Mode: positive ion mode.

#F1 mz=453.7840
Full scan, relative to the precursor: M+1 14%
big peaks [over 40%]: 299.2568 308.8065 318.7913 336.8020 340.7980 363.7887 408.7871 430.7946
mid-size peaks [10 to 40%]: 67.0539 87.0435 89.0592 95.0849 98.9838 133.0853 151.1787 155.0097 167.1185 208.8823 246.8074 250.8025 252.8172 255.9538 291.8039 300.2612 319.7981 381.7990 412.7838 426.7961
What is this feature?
Reads as inorganic or metal-containing ion. Retention time: 124 s. Energy setting: 35.

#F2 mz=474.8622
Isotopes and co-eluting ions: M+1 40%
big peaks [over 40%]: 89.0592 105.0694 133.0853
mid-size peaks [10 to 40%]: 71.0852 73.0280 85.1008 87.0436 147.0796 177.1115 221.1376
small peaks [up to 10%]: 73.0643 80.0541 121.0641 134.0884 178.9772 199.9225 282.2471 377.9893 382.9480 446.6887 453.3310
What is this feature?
Reads as multiply charged ion. Another ion of the same compound would help confirm this. Retention time: 110 s. Energy setting: 35.

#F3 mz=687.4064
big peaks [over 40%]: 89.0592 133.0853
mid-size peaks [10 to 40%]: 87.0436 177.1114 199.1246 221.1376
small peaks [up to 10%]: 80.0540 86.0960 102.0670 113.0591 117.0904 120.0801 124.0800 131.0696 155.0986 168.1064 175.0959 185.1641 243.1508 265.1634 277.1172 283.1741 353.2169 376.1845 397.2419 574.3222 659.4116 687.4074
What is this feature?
No confident formula. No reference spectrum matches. The spectrum may be mixed. Retention time: 122 s. Energy setting: 35.

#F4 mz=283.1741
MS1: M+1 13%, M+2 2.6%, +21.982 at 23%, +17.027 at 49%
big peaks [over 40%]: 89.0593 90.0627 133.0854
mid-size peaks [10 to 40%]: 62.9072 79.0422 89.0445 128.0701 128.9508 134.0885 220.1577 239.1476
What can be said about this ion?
[M+H]+ of C12H26O7; best candidate, uncertain: Hexaethylene glycol, OCCOCCOCCOCCOCCOCCO. Retention time: 128 s. Energy setting: 35.

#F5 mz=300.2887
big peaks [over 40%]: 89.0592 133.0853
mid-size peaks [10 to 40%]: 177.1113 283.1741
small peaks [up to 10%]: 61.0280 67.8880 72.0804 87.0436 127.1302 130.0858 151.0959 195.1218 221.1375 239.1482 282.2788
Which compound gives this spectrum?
The ion is C18H38NO2+. Some main peaks are unassigned, so the spectrum may be mixed. The spectrum may be mixed. Retention time: 128 s. Energy setting: 35.

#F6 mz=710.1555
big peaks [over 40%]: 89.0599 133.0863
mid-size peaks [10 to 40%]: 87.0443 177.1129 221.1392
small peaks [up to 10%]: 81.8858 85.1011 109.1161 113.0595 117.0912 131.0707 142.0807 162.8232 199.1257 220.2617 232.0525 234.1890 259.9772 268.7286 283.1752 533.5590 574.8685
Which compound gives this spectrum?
No confident formula. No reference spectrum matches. The spectrum may be mixed. Retention time: 119 s. Energy setting: 35.

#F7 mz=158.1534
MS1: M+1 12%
big peaks [over 40%]: 102.0908 [C5H12NO+ (loss of C4H8)] 158.1533 [C9H20NO+ precursor]
mid-size peaks [10 to 40%]: 57.0695 [C4H9+ (loss of C5H11NO)]
small peaks [up to 10%]: 60.9098 63.0488 70.0888 91.9103 145.9978
Annotation?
Likely formula C9H19NO ([M+H]+, ion C9H20NO+). Retention time: 107 s. Energy setting: 35.
Structure candidates for C9H19NO [M+H]+, most likely first: N,N-dibutylformamide, CCCCN(C=O)CCCC (0.27); something else (0.73)

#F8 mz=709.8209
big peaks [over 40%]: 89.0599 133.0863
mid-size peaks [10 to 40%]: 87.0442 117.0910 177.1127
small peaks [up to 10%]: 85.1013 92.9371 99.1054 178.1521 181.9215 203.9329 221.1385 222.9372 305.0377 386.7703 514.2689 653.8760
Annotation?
Reads as multiply charged ion. Another ion of the same compound would help confirm this. The spectrum may be mixed. Retention time: 120 s. Energy setting: 35.

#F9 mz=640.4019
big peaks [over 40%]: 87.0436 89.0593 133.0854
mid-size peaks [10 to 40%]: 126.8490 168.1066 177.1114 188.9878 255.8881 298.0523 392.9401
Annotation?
No confident formula. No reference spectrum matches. The spectrum may be mixed. Retention time: 124 s. Energy setting: 35.

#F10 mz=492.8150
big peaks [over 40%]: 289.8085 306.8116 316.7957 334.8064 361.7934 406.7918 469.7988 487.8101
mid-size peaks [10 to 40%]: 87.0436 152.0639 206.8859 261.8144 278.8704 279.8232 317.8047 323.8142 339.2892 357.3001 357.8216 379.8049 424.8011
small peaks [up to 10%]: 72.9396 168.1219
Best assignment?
Reads as inorganic or metal-containing ion. Retention time: 125 s. Energy setting: 35.

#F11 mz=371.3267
big peaks [over 40%]: 268.2626 [C17H34NO+ (loss of C4H9NO2)]
mid-size peaks [10 to 40%]: 89.0592 133.0854
small peaks [up to 10%]: 67.0069 70.0648 [C4H8N+] 85.0393 [C3H5N2O+] 121.1057 226.1146 227.1263 236.8173 269.1387 278.3131 352.7567
Annotation?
Best ion formula, uncertain: C21H43N2O3+. A better scan would help confirm this. The spectrum may be mixed. Retention time: 127 s. Energy setting: 35.

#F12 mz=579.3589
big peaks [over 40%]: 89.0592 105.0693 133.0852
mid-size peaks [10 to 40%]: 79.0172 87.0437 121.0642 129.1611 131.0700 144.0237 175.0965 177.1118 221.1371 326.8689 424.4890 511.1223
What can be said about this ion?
Reads as multiply charged ion. Another ion of the same compound would help confirm this. The spectrum may be mixed. Retention time: 119 s. Energy setting: 35.

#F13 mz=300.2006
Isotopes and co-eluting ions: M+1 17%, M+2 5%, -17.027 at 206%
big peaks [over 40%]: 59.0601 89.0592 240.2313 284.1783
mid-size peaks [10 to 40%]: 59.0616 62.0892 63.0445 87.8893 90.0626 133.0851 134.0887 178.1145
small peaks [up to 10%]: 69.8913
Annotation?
Likely Hexaethylene glycol, OCCOCCOCCOCCOCCOCCO (C12H26O7, [M+NH4]+). Some main peaks are unassigned, so the spectrum may be mixed. Retention time: 128 s. Energy setting: 35.

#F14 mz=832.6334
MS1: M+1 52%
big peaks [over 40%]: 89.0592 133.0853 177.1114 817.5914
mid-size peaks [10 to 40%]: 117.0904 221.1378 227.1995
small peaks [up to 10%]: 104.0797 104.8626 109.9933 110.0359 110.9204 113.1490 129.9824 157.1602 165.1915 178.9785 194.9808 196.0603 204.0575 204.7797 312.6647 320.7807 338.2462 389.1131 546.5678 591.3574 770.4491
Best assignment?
No confident formula. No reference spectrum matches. Retention time: 111 s. Energy setting: 35.

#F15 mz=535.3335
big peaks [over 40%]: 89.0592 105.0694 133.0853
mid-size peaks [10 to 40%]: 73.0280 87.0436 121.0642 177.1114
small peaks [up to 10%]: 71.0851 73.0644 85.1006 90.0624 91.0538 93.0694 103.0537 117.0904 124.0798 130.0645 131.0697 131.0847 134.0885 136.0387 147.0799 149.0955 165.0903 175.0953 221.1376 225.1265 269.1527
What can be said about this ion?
Reads as multiply charged ion. Another ion of the same compound would help confirm this. The spectrum may be mixed. Retention time: 116 s. Energy setting: 35.

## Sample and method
Organism: Homo sapiens
Instrument: Obitrap ID-X Tribrid
Study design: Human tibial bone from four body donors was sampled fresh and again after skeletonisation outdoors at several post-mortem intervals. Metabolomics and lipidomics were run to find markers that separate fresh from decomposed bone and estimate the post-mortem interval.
Clinical group: deceased body donor
Material: tibial bone
Method: HILIC, positive ESI, metabolomics
Time: 219 days post-mortem
Decomposition stage: Skeletonised
Data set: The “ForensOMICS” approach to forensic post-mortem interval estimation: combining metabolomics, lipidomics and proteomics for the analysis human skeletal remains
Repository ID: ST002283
